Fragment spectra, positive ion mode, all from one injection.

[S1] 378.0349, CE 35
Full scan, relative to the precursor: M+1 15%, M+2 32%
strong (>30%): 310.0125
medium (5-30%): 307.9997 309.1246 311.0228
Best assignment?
Reads as inorganic or metal-containing ion. A better scan would help confirm this. It comes off at 15.4 min.

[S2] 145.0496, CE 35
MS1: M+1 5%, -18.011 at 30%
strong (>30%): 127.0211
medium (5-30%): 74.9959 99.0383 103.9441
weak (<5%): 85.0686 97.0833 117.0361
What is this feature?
Ion formula probably C6H9O4+. A better scan would help confirm this. Much of the strong signal is not assigned to this ion. It comes off at 15.4 min.

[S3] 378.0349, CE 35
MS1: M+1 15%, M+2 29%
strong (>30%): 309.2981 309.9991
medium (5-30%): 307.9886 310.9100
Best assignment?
Reads as inorganic or metal-containing ion. A better scan would help confirm this. It comes off at 15.4 min.

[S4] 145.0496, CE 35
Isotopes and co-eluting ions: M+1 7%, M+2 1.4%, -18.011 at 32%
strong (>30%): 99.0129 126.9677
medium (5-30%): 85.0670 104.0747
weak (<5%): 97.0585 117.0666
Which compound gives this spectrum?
Ion formula probably C6H9O4+. Much of the strong signal is not assigned to this ion. It comes off at 15.5 min.

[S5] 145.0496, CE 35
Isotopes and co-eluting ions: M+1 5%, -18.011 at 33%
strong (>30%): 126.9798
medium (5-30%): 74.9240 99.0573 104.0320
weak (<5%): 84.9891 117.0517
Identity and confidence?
Ion formula probably C6H9O4+. A better scan would help confirm this. Much of the strong signal is not assigned to this ion. It comes off at 15.5 min.

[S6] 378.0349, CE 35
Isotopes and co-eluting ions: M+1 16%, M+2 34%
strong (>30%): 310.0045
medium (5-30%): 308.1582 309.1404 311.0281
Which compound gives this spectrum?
Reads as inorganic or metal-containing ion. A better scan would help confirm this. It comes off at 15.5 min.

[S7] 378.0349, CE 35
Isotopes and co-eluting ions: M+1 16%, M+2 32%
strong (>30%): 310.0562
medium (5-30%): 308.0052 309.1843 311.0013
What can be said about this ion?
Reads as inorganic or metal-containing ion. A better scan would help confirm this. It comes off at 15.6 min.

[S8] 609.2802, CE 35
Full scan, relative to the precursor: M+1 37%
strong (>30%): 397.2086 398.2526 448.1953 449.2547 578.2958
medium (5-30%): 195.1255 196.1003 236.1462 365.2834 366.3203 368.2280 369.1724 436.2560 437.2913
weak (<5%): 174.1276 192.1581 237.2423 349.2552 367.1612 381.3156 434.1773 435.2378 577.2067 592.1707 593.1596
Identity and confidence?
Ion formula probably C33H41N2O9+. It comes off at 15.6 min.
Peaks: 448.1953 = C23H30NO8+ (C10H11NO lost)

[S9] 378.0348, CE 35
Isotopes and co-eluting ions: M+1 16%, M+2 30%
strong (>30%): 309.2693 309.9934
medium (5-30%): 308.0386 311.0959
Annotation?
Reads as inorganic or metal-containing ion. A better scan would help confirm this. It comes off at 15.6 min.

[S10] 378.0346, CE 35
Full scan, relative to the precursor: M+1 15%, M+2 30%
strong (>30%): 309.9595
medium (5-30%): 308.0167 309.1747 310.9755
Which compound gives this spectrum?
Reads as inorganic or metal-containing ion. A better scan would help confirm this. It comes off at 15.6 min.

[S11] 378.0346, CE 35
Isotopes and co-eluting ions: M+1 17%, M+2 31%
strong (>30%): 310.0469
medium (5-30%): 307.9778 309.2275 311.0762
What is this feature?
Reads as inorganic or metal-containing ion. A better scan would help confirm this. It comes off at 15.7 min.

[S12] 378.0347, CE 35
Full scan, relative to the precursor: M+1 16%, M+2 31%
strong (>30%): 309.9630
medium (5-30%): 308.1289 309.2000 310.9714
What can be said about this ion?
Reads as inorganic or metal-containing ion. It comes off at 15.7 min.

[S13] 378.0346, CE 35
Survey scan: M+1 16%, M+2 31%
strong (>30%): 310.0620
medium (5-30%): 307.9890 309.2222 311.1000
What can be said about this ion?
Reads as inorganic or metal-containing ion. A better scan would help confirm this. It comes off at 15.7 min.

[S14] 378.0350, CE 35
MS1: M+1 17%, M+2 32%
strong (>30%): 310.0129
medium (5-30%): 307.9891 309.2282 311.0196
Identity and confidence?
Reads as inorganic or metal-containing ion. A better scan would help confirm this. It comes off at 15.7 min.

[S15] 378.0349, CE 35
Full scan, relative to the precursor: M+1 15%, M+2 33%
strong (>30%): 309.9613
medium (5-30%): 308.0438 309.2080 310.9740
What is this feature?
Reads as inorganic or metal-containing ion. A better scan would help confirm this. It comes off at 15.8 min.

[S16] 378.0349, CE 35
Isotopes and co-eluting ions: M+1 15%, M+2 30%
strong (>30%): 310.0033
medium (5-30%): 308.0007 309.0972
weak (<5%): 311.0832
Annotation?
Reads as inorganic or metal-containing ion. A better scan would help confirm this. It comes off at 15.8 min.

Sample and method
Listed for the study as a whole: Jatropha curcas, blank sample
Acquired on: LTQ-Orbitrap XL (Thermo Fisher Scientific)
Sample metadata: dev stage: stage 3; organism: Jatropha curcas; isolate: KDRI2022_SE15_JC0003; tissue: fruit
Project: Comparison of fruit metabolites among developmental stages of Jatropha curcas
